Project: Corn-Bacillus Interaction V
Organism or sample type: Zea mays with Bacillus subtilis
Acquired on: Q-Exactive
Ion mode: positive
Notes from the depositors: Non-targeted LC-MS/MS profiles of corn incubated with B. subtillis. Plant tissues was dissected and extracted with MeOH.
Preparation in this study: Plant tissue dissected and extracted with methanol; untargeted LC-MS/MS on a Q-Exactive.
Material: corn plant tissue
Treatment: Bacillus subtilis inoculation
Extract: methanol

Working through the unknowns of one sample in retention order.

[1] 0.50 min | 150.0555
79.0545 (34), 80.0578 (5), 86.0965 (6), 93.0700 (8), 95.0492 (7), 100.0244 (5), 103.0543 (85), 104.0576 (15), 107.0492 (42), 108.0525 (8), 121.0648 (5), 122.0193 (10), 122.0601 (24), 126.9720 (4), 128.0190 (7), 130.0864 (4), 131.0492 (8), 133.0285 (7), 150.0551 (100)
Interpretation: Mass differences fit CO to 122.0601, HNCO to 107.0492. Assigned ions: 133.0285 C8H5O2+, 122.0601 C7H8NO+, 107.0492 C7H7O+, 95.0492 C6H7O+, 79.0545 C6H7+. Ion formula C8H8NO2+; adduct and structure open.

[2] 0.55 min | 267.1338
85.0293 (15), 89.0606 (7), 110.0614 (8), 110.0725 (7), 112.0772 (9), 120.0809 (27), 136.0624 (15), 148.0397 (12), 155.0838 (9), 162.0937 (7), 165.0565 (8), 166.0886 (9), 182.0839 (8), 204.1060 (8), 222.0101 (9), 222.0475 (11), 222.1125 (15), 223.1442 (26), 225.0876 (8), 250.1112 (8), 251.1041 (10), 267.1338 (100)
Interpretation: Mass differences fit C3H6 to 225.0876, CO2 to 223.1442, CH3NO to 222.1125. Ion formula probably C13H19N2O4+. A better scan would help confirm this. Estimated probability 0.74.

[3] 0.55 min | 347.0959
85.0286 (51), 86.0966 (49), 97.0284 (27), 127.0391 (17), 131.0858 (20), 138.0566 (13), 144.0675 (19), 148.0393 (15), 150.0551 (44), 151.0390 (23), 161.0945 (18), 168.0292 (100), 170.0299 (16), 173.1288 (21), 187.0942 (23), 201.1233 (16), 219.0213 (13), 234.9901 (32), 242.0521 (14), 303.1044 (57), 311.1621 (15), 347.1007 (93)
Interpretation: Small ions: 131.0858 C10H11+, 86.0966 C5H12N+, 85.0286 C4H5O2+. Possible markers: 86.0966 (leucine or isoleucine immonium). Formula: undetermined. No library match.

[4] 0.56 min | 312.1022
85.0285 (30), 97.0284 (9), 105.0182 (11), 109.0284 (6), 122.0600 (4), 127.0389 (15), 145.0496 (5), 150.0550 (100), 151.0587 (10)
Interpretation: Small ions: 105.0182 C3H5O4+, 85.0285 C4H5O2+. Tentative formulas, best first: C13H18N3O4S+, score 0.09. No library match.

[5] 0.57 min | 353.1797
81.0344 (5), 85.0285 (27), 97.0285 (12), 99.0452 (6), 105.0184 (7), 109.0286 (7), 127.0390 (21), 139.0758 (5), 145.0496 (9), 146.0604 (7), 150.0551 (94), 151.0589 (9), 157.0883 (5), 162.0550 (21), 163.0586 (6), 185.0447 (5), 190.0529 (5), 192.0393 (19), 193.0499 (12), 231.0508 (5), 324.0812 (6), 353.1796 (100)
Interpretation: Ion formula probably C14H26N4NaO5+. Another ion of the same compound would help confirm this. Estimated probability 0.73.

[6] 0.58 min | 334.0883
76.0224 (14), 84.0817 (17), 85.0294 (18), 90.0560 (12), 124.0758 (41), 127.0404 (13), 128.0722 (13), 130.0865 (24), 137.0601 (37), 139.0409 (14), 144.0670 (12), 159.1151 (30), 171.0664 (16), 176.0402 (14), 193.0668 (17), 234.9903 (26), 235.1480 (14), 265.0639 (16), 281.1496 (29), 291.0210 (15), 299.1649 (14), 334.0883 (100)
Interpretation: Small ions: 90.0560 C3H8NO2+, 85.0294 C4H5O2+, 84.0817 C5H10N+. Possible markers: 84.0817 (lysine or pipecolate immonium). Formula: undetermined. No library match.

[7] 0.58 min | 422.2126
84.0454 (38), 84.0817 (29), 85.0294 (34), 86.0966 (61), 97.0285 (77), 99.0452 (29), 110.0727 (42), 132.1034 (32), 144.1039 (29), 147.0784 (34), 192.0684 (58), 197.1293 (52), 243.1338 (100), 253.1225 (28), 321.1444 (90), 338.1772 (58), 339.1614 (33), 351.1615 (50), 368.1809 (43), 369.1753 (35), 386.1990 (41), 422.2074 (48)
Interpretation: Mass differences fit 3 H2O to 368.1809. Assigned ions: 321.1444 C16H21N2O5+, 243.1338 C11H19N2O4+, 97.0285 C5H5O2+. Ion formula probably C17H32N3O9+. Estimated probability 0.70.

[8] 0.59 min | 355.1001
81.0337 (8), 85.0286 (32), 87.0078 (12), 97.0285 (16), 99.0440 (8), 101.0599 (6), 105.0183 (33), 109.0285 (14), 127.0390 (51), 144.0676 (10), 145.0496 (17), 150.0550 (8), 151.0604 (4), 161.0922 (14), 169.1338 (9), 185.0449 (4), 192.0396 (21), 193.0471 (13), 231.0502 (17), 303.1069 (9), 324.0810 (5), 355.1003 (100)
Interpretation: Mass differences fit C6H10O5 to 193.0471. Peaks explained: 127.0390 C6H7O3+, 105.0183 C3H5O4+. Likely formula C14H20O9 ([M+Na]+, ion C14H20NaO9+). Estimated probability 0.87.
Ranked candidates for C14H20O9 [M+Na]+: Koaburaside, COc1cc(OC2OC(CO)C(O)C(O)C2O)cc(OC)c1O (0.07); Leonuriside A, COc1cc(O)cc(OC)c1OC1OC(CO)C(O)C(O)C1O (0.04); other (0.89)
